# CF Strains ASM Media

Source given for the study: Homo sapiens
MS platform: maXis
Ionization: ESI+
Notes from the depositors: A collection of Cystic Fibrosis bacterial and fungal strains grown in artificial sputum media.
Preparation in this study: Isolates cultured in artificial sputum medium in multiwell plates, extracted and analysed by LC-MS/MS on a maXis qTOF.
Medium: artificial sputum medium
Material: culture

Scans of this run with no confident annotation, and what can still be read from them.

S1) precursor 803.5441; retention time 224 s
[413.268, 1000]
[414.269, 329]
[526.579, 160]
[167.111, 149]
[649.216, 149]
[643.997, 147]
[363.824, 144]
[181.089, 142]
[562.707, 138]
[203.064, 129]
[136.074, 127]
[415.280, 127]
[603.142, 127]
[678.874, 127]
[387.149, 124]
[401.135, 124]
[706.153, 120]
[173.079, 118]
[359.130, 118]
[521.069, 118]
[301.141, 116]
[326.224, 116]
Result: Best ion formula, uncertain: C48H76NaO8+. Some main peaks are unassigned, so the spectrum may be mixed.

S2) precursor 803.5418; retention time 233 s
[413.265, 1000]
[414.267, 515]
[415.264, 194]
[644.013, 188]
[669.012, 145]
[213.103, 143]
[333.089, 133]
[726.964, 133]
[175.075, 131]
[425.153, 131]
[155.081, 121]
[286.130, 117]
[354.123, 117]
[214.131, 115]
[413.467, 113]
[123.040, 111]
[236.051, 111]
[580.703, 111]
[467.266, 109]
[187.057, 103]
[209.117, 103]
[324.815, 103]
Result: Best ion formula, uncertain: C48H76NaO8+.

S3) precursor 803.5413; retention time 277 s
[413.263, 1000] C24H38NaO4+
[414.267, 476]
[415.276, 152]
[301.145, 147] C18H21O4+
[189.015, 118] C8H6NaO4+
[303.121, 111]
[591.478, 102]
[351.133, 97]
[394.913, 97]
[461.010, 97]
[348.304, 94]
[626.928, 94]
[412.094, 92]
[595.129, 92]
[181.083, 90] C8H14NaO3+
[268.147, 89]
[552.817, 89]
[330.927, 84]
[115.036, 82] C3H8NaO3+
[441.159, 82]
[471.720, 82]
[563.917, 82]
Result: Best ion formula, uncertain: C48H76NaO8+. Confidence 0.82.

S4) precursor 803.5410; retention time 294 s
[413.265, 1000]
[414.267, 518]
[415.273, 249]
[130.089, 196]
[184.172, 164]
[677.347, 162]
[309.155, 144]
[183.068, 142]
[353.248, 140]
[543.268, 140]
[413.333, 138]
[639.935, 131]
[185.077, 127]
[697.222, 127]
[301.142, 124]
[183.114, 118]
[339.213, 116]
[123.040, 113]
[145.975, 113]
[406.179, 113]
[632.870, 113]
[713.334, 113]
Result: Best ion formula, uncertain: C48H76NaO8+. Another ion of the same compound would help confirm this. Some main peaks are unassigned, so the spectrum may be mixed.

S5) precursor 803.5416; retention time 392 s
[413.266, 1000]
[414.268, 323]
[415.280, 141] C24H40NaO4+
[131.077, 122]
[369.133, 118]
[516.293, 118]
[640.091, 118]
[299.222, 111]
[95.085, 104] C7H11+
[142.950, 104]
[305.218, 103]
[316.177, 103]
[393.263, 101]
[518.237, 99]
[325.097, 97]
[359.221, 97]
[414.348, 96]
[391.243, 94]
[261.126, 90]
[489.073, 90]
[763.014, 90]
[231.081, 89] C17H11O+
Result: Ion formula C48H76NaO8+; adduct and structure open. This scan alone may not settle the call. Confidence 0.92.

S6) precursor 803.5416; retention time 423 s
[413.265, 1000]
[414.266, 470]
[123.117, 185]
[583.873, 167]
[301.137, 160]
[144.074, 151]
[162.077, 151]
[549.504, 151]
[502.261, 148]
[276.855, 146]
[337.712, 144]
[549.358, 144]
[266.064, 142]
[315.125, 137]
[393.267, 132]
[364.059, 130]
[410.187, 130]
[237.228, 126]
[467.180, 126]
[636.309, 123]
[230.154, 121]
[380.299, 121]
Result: Best ion formula, uncertain: C48H76NaO8+. This scan alone may not settle the call. Some main peaks are unassigned, so the spectrum may be mixed.

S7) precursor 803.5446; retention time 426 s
[413.267, 1000]
[414.270, 216]
[415.267, 144]
[301.139, 111] C16H22NaO4+
[745.219, 98]
[549.481, 95] C33H66NaO4+
[364.048, 88]
[335.123, 84] C19H20NaO4+
[147.811, 81]
[213.059, 80] C6H13O8+
[417.246, 80]
[691.120, 76]
[412.852, 74]
[423.257, 74]
[466.235, 74]
[731.951, 74]
[205.058, 73]
[231.087, 73] C10H15O6+
[237.149, 73] C14H21O3+
[197.084, 72]
[378.271, 72]
[491.198, 72]
Result: Best ion formula, uncertain: C48H76NaO8+. Confidence 0.88.

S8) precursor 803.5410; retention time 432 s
[413.264, 1000] C24H38NaO4+
[504.299, 216]
[414.267, 212]
[549.497, 194] C37H66NaO+
[415.270, 164]
[164.014, 127]
[606.246, 127]
[243.125, 119] C12H19O5+
[379.226, 114]
[419.190, 114]
[633.229, 114]
[505.326, 109] C31H46NaO4+
[330.406, 107]
[409.286, 107]
[577.598, 107]
[400.756, 105]
[598.853, 102]
[171.115, 100]
[492.199, 100]
[503.277, 98] C30H40NaO5+
[271.136, 96]
[281.192, 96] C20H25O+
Result: Best ion formula, uncertain: C48H76NaO8+. This scan alone may not settle the call. Confidence 0.85.

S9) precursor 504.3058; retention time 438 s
[461.262, 1000] C21H43NaO7P+ loss of C2H5N
[341.309, 343]
[462.264, 343]
[443.257, 251] C21H41NaO6P+ loss of C2H7NO
[342.311, 245]
[122.033, 162]
[346.311, 144] C21H41NNaO+ loss of C2H7O6P
[343.319, 140] C21H43O3+ loss of C2H5NNaO4P
[95.081, 134]
[145.997, 134] C2H6NNaO3P+
[243.140, 134]
[221.128, 132]
[341.246, 130]
[271.051, 126]
[138.126, 122]
[291.233, 122]
[195.002, 120] C3H9NaO6P+
[260.978, 118]
[381.188, 116]
[475.202, 114]
[120.961, 112]
[380.835, 112]
Result: Likely the lipid LPE 18:0 (C23H48NO7P, [M+Na]+). Confidence 0.81.

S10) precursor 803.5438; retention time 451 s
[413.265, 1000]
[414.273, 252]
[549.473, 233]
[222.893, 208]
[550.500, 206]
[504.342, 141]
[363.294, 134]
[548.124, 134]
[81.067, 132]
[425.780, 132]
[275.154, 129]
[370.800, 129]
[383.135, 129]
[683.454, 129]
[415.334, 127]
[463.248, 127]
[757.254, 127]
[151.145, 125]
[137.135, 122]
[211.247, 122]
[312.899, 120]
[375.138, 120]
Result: Best ion formula, uncertain: C48H76NaO8+.

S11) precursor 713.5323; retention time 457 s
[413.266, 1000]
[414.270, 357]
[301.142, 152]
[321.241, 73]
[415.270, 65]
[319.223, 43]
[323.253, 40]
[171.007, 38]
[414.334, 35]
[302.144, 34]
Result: Formula candidates: C39H73N2O9+ (score 0.08, explains 75%). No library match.

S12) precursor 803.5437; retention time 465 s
[413.264, 1000] C24H38NaO4+
[414.271, 177]
[343.222, 167] C20H32NaO3+
[551.504, 152]
[401.398, 142] C25H53O3+
[385.149, 131]
[418.295, 127]
[389.350, 123]
[423.298, 123] C21H43O8+
[550.510, 123]
[345.239, 119] C20H34NaO3+
[565.584, 117]
[285.841, 112]
[510.317, 112]
[535.452, 112]
[552.513, 112]
[164.931, 110]
[505.317, 108]
[799.466, 104]
[472.134, 102]
[620.192, 100]
[549.483, 98]
Result: Best ion formula, uncertain: C48H76NaO8+. Confidence 0.60.

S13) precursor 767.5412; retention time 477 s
[413.268, 1000]
[414.270, 342]
[377.271, 136] C23H37O4+
[415.272, 89]
[301.140, 65] C16H22NaO4+
[378.272, 59]
[413.204, 59]
[331.154, 50]
[133.060, 46]
[128.067, 43]
[379.203, 43]
[189.023, 42]
[257.930, 42]
[376.321, 42]
[377.205, 42]
[143.083, 41]
[299.057, 41]
[415.316, 40] C25H44NaO3+
[651.127, 40]
[355.246, 39]
[432.315, 39]
[203.130, 38]
Result: Best ion formula, uncertain: C45H76NaO8+. Another ion of the same compound would help confirm this. Confidence 0.68.

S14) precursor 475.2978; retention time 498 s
[251.048, 1000]
[307.110, 717] C16H20O4P+ loss of C12H24
[363.174, 512] C20H28O4P+ loss of C8H16
[308.112, 126]
[364.174, 125]
[252.051, 123]
[212.054, 46]
[175.019, 40]
[253.051, 36]
[309.122, 35]
[269.056, 35]
[147.117, 31]
Result: Likely formula C28H43O4P ([M+H]+, ion C28H44O4P+). Class: Organic phosphoric acids and derivatives. Confidence 0.87.
Ranked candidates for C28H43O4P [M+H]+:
bis(2,4-ditert-butylphenyl) hydrogen phosphate, CC(C)(C)c1ccc(OP(=O)(O)Oc2ccc(C(C)(C)C)cc2C(C)(C)C)c(C(C)(C)C)c1: 0.30
bis(2,6-ditert-butylphenyl) hydrogen phosphate, CC(C)(C)c1cccc(C(C)(C)C)c1OP(=O)(O)Oc1c(C(C)(C)C)cccc1C(C)(C)C: 0.07
CC(C)(C)CC(C)(C)c1ccc(OP(=O)(O)Oc2ccc(C(C)(C)CC(C)(C)C)cc2)cc1: 0.04
bis(3,5-ditert-butylphenyl) hydrogen phosphate, CC(C)(C)c1cc(OP(=O)(O)Oc2cc(C(C)(C)C)cc(C(C)(C)C)c2)cc(C(C)(C)C)c1: 0.03
something else: 0.56

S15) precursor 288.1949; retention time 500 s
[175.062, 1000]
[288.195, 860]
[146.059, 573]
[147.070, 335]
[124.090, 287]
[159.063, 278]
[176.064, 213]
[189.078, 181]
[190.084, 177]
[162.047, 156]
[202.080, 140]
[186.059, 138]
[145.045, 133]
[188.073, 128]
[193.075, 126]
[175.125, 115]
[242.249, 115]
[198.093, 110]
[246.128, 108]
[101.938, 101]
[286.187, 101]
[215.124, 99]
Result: Best ion formula, uncertain: C18H26NO2+.

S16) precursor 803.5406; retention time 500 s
[413.267, 1000]
[414.275, 327]
[550.492, 208]
[519.262, 187]
[415.266, 164]
[552.510, 132]
[327.198, 114] C21H27O3+
[302.154, 103]
[313.191, 102]
[165.080, 85]
[306.776, 82]
[801.480, 80]
[413.333, 79]
[416.967, 79]
[533.287, 79] C31H42NaO6+
[325.879, 78]
[419.223, 74]
[249.097, 73] C10H17O7+
[157.121, 69]
[243.289, 69]
[431.286, 69]
[511.301, 69] C29H44NaO6+
Result: Best ion formula, uncertain: C48H76NaO8+. Confidence 0.77.

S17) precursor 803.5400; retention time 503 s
[413.266, 1000]
[353.267, 490]
[549.486, 265]
[475.295, 242]
[414.268, 222]
[420.234, 210]
[142.945, 200]
[419.229, 194]
[113.134, 177] C8H17+
[363.178, 171]
[301.145, 157] C18H21O4+
[354.270, 149]
[419.300, 120] C22H43O7+
[329.203, 108]
[471.293, 108]
[423.842, 105]
[476.303, 105]
[415.278, 103]
[472.231, 100]
[491.401, 99]
[253.107, 97]
[370.249, 91]
Result: Best ion formula, uncertain: C48H76NaO8+. This scan alone may not settle the call. Confidence 0.76.

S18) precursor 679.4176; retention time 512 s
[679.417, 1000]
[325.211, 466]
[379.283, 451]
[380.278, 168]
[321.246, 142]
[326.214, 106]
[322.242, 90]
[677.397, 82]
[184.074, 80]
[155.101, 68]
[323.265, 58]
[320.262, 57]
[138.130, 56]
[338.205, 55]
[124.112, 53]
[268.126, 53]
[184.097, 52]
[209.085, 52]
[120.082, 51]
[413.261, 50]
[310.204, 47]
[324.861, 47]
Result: Fragments with one fitting formula: 124.112 C8H14N+, 120.082 C8H10N+. Formula: undetermined. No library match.

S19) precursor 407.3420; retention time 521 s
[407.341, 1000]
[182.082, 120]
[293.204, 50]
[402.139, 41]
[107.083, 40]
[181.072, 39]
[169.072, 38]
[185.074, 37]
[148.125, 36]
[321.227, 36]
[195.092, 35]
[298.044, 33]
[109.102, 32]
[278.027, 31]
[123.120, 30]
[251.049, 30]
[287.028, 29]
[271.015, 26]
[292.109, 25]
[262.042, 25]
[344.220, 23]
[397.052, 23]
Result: Best ion formula, uncertain: C28H43N2+.

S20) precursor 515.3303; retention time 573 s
[403.203, 1000] C23H32O4P+ loss of C8H16
[347.140, 702] C19H24O4P+ loss of C12H24
[404.209, 396]
[291.082, 391]
[387.336, 239]
[459.265, 199] C27H40O4P+ loss of C4H8
[197.036, 162] C9H10O3P+
[348.146, 147]
[456.424, 145]
[170.154, 126]
[460.269, 109]
[256.264, 106]
[454.406, 106]
[405.215, 104]
[371.294, 102]
[133.102, 100] C10H13+
[215.048, 92]
[325.293, 88]
[482.405, 83]
[297.225, 82]
[387.217, 81]
[385.310, 79]
Result: Likely formula C31H47O4P ([M+H]+, ion C31H48O4P+). This scan alone may not settle the call. Confidence 0.83.
Ranked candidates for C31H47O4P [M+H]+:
CC(=O)CP(=O)(Oc1ccc(C(C)(C)C)cc1C(C)(C)C)Oc1ccc(C(C)(C)C)cc1C(C)(C)C (in silico): 0.05
CC(C)(C)c1cc2c(c(C(C)(C)C)c1)OP(=O)(O)Oc1c(cc(C(C)(C)C)cc1C(C)(C)C)CCC2: 0.05
something else: 0.90

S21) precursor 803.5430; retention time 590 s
[413.266, 1000]
[414.264, 296]
[415.270, 174]
[413.369, 123]
[201.126, 108] C12H18NaO+
[365.236, 108]
[175.133, 106] C9H19O3+
[550.477, 105]
[117.097, 100]
[244.164, 100]
[237.231, 99]
[656.514, 99]
[344.238, 96]
[585.387, 94] C37H54NaO4+
[464.811, 92]
[245.956, 89]
[260.163, 88]
[471.240, 86] C27H35O7+
[310.239, 85]
[328.309, 85]
[665.504, 82] C39H69O8+ loss of C9H7Na
[246.228, 80]
Result: Best ion formula, uncertain: C48H76NaO8+. Confidence 0.88.

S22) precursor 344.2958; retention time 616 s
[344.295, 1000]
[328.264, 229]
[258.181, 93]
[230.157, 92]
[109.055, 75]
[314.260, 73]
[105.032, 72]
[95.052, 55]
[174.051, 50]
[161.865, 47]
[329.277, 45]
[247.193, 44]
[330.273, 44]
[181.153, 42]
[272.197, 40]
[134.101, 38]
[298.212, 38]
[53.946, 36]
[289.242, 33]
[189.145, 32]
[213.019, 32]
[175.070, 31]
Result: Best ion formula, uncertain: C23H38NO+. This scan alone may not settle the call.
